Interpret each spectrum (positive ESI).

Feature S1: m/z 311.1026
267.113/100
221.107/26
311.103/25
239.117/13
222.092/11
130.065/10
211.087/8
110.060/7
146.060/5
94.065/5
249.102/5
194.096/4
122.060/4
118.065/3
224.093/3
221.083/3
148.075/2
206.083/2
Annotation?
Ion C17H15N2O4+, likely [M+H]+ of C17H14N2O4; structure open. (p = 0.73). Elutes at 5.5 min. Collision energy 50.
Fragment ions: 311.103 C17H15N2O4+ precursor; 267.113 C16H15N2O2+; 249.102 C16H13N2O+; 239.117 C15H15N2O+; 222.092 C15H12NO+; 221.107 C15H13N2+; 211.087 C13H11N2O+; 194.096 C14H12N+; 146.060 C9H8NO+; 130.065 C9H8N+; 122.060 C7H8NO+; 110.060 C6H8NO+; 94.065 C6H8N+

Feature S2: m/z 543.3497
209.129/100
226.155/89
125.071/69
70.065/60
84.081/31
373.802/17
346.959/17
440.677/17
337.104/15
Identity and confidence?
Fragments with one fitting formula: 125.071 C6H9N2O+, 84.081 C5H10N+, 70.065 C4H8N+. Often a marker: 84.081 (lysine or pipecolate immonium), 70.065 (proline immonium); isomers are possible. No confident formula. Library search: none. Elutes at 5.5 min. Collision energy 50.

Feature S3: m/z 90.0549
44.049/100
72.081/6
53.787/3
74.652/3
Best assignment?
The ion is C3H8NO2+. Class: Carboxylic acids and derivatives. Possibly formed in the source. (p = 1.00). Elutes at 5.5 min. Collision energy 50.
Fragment ions: 44.049 C2H6N+

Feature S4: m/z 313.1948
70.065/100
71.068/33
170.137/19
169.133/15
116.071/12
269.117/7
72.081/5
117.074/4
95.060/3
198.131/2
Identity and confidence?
[M+H]+ of C15H25N3O4; a weak lead is Pro-Val-Pro, CC(C)C(NC(=O)C1CCCN1)C(=O)N1CCCC1C(=O)O or something close to it. Class: Carboxylic acids and derivatives. What was isolated is the M+1 isotope of that ion. (p = 0.59). Elutes at 5.5 min. Collision energy 50.

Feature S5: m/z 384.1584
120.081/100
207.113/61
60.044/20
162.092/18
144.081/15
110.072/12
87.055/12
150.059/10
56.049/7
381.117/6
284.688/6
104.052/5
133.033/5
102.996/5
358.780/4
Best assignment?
Likely Ser-Phe-Met, CSCCC(NC(=O)C(Cc1ccccc1)NC(=O)C(N)CO)C(=O)O or a close isomer (C17H25N3O5S, [M+H]+). Class: Polypeptides. (p = 0.72). Elutes at 5.5 min. Collision energy 50.
Ranked candidates for C17H25N3O5S [M+H]+: Ser-Phe-Met, CSCCC(NC(=O)C(Cc1ccccc1)NC(=O)C(N)CO)C(=O)O, p=72%; Phe-Ser-Met, CSCCC(NC(=O)C(CO)NC(=O)C(N)Cc1ccccc1)C(=O)O, p=7%; other, p=21%
Fragment ions: 207.113 C11H15N2O2+; 162.092 C10H12NO+; 150.059 C5H12NO2S+; 144.081 C10H10N+; 120.081 C8H10N+; 110.072 C5H8N3+; 104.052 C4H10NS+; 102.996 C2H3N2OS+; 87.055 C3H7N2O+; 60.044 C2H6NO+; 56.049 C3H6N+

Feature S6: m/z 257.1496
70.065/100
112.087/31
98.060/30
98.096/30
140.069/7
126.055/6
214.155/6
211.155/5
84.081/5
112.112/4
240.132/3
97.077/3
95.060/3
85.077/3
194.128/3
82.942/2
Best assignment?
Fragments with one fitting formula: 126.055 C6H8NO2+, 112.087 C5H10N3+, 98.096 C6H12N+, 98.060 C5H8NO+, 70.065 C4H8N+. Often a marker: 70.065 (proline immonium); isomers are possible. No confident formula. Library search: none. The spectrum may be mixed. Elutes at 5.5 min. Collision energy 50.

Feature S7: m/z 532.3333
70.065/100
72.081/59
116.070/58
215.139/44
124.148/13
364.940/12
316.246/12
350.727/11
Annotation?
Fragments with one fitting formula: 116.070 C5H10NO2+, 72.081 C4H10N+, 70.065 C4H8N+. Often a marker: 70.065 (proline immonium); isomers are possible. No confident formula. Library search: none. Elutes at 5.5 min. Collision energy 50.

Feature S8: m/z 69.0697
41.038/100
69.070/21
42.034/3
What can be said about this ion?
Ion formula probably C5H9+. Possibly formed in the source. (p = 0.88). Elutes at 5.5 min. Collision energy 50.
Fragment ions: 69.070 C5H9+ precursor; 41.038 C3H5+

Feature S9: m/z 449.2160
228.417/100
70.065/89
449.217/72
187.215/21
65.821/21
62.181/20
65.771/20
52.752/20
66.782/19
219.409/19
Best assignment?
Ion formula probably C20H34KN4O5+. This ion alone may not settle the call. Much of the strong signal is not assigned to this ion. Elutes at 5.5 min. Collision energy 50.

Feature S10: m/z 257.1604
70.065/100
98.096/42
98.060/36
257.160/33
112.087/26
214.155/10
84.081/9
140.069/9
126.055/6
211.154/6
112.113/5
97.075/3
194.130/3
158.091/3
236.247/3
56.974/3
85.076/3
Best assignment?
Ion C11H21N4O3+, likely [M+H]+ of C11H20N4O3; structure open. Class: Carboxylic acids and derivatives. (p = 0.82) The spectrum may be mixed. Elutes at 5.5 min. Collision energy 50.
Fragment ions: 257.160 C11H21N4O3+ precursor; 214.155 C10H20N3O2+; 126.055 C6H8NO2+; 112.113 C7H14N+; 112.087 C5H10N3+; 98.096 C6H12N+; 98.060 C5H8NO+; 84.081 C5H10N+; 70.065 C4H8N+

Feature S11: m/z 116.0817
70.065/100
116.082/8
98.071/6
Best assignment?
Ion C4H10N3O+, likely [M+H]+ of C4H9N3O; structure open. The spectrum may be mixed. Elutes at 5.5 min. Collision energy 50.

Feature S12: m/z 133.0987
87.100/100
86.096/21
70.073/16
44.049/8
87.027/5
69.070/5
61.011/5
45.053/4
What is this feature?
Fragments with one fitting formula: 86.096 C5H12N+, 69.070 C5H9+, 44.049 C2H6N+. Often a marker: 86.096 (leucine or isoleucine immonium); isomers are possible. No confident formula. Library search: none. The spectrum may be mixed. Elutes at 5.5 min. Collision energy 50.

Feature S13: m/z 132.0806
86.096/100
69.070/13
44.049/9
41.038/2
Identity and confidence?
Ion formula probably C9H10N+. Much of the strong signal is not assigned to this ion. The spectrum may be mixed. Elutes at 5.5 min. Collision energy 50.

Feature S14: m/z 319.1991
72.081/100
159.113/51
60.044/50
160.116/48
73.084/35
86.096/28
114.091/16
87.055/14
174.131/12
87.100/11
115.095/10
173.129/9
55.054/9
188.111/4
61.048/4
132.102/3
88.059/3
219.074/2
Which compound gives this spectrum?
Fragments with one fitting formula: 159.113 C7H15N2O2+, 114.091 C6H12NO+, 87.055 C3H7N2O+, 86.096 C5H12N+, 72.081 C4H10N+, 60.044 C2H6NO+, 55.054 C4H7+. Often a marker: 86.096 (leucine or isoleucine immonium); isomers are possible. No confident formula. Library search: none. The spectrum may be mixed. Elutes at 5.5 min. Collision energy 50.

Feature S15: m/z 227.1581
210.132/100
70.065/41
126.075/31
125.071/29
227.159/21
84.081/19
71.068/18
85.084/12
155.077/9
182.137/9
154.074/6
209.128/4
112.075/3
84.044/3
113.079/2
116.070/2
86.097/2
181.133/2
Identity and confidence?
The ion is C11H20N3O2+. What was isolated is the M+1 isotope of that ion. Elutes at 5.5 min. Collision energy 50.

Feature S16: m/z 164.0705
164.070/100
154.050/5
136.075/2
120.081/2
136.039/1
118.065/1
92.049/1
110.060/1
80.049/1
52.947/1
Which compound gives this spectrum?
The ion is C9H10NO2+. Class: Pyridines and derivatives. (p = 1.00). Elutes at 5.5 min. Collision energy 50.
Ranked candidates for C9H9NO2 [M+H]+: 2-cyclopropylpyridine-4-carboxylic acid, O=C(O)c1ccnc(C2CC2)c1, p=19%; other, p=81%
Fragment ions: 164.070 C9H10NO2+ precursor; 136.075 C8H10NO+; 136.039 C7H6NO2+; 120.081 C8H10N+; 118.065 C8H8N+; 110.060 C6H8NO+; 92.049 C6H6N+; 80.049 C5H6N+

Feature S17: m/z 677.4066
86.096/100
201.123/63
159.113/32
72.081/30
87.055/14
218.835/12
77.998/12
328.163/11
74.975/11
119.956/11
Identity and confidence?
Fragments with one fitting formula: 159.113 C7H15N2O2+, 87.055 C3H7N2O+, 86.096 C5H12N+, 72.081 C4H10N+. Often a marker: 86.096 (leucine or isoleucine immonium); isomers are possible. No confident formula. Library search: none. Elutes at 5.5 min. Collision energy 50.

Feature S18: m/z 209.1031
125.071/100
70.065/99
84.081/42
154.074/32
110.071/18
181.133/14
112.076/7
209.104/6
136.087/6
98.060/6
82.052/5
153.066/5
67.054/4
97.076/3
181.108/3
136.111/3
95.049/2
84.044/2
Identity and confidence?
Ion formula probably C9H13N4O2+. (p = 0.65) The spectrum may be mixed. Elutes at 5.5 min. Collision energy 50.
Fragment ions: 209.104 C9H13N4O2+ precursor; 154.074 C7H10N2O2+•; 153.066 C7H9N2O2+; 136.087 C7H10N3+; 125.071 C6H9N2O+; 112.076 C6H10NO+; 110.071 C5H8N3+; 98.060 C5H8NO+; 84.081 C5H10N+; 70.065 C4H8N+; 67.054 C5H7+

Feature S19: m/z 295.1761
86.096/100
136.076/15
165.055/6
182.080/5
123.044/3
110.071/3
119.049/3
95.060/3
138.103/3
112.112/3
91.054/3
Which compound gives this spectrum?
Ion formula probably C14H23N4O3+. This ion alone may not settle the call. (p = 0.74) The spectrum may be mixed. Elutes at 5.5 min. Collision energy 50.
Fragment ions: 182.080 C9H12NO3+; 165.055 C9H9O3+; 136.076 C8H10NO+; 86.096 C5H12N+

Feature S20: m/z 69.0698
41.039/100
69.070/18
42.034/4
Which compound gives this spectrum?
The ion is C5H9+. Possibly formed in the source. (p = 0.92). Elutes at 5.5 min. Collision energy 50.
Fragment ions: 69.070 C5H9+ precursor; 41.039 C3H5+

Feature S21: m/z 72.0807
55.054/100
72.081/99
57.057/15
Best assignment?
The ion is C4H10N+. (p = 1.00). Elutes at 5.5 min. Collision energy 50.
Fragment ions: 72.081 C4H10N+ precursor; 55.054 C4H7+

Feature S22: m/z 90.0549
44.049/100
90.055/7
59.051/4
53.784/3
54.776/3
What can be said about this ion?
The ion is C3H8NO2+. Possibly formed in the source. (p = 1.00). Elutes at 5.5 min. Collision energy 50.
Fragment ions: 90.055 C3H8NO2+ precursor; 44.049 C2H6N+

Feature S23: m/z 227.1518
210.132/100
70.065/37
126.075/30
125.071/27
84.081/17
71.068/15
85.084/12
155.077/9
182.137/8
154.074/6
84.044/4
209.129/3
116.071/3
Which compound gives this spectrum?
Fragments with one fitting formula: 125.071 C6H9N2O+, 84.081 C5H10N+, 70.065 C4H8N+. Often a marker: 84.081 (lysine or pipecolate immonium), 70.065 (proline immonium); isomers are possible. No confident formula. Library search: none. The spectrum may be mixed. Elutes at 5.6 min. Collision energy 50.

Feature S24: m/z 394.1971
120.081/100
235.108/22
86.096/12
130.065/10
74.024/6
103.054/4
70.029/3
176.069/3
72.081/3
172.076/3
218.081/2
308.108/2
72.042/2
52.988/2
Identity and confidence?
Ion C19H28N3O6+, likely [M+H]+ of C19H27N3O6; structure open. Class: Polypeptides. (p = 0.93). Elutes at 5.6 min. Collision energy 50.
Ranked candidates for C19H27N3O6 [M+H]+: Asp-Phe-Leu, CC(C)CC(NC(=O)C(Cc1ccccc1)NC(=O)C(N)CC(=O)O)C(=O)O, p=30%; Asp-Phe-Ile, CCC(C)C(NC(=O)C(Cc1ccccc1)NC(=O)C(N)CC(=O)O)C(=O)O, p=18%; other, p=52%
Fragment ions: 235.108 C12H15N2O3+; 130.065 C9H8N+; 120.081 C8H10N+; 86.096 C5H12N+; 74.024 C2H4NO2+

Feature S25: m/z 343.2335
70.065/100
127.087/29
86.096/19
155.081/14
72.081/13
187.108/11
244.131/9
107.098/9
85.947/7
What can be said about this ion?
Ion C16H31N4O4+, likely [M+H]+ of C16H30N4O4; structure open. (p = 0.75). Elutes at 5.6 min. Collision energy 50.
Fragment ions: 187.108 C8H15N2O3+; 155.081 C7H11N2O2+; 127.087 C6H11N2O+; 86.096 C5H12N+; 72.081 C4H10N+; 70.065 C4H8N+

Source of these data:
Organism: Escherichia coli
Mass spectrometer: Thermo Orbitrap Exploris 240
Time: 2 h
Treatment: untreated growth control
Strain: clinical isolate
Material: culture supernatant
Dataset: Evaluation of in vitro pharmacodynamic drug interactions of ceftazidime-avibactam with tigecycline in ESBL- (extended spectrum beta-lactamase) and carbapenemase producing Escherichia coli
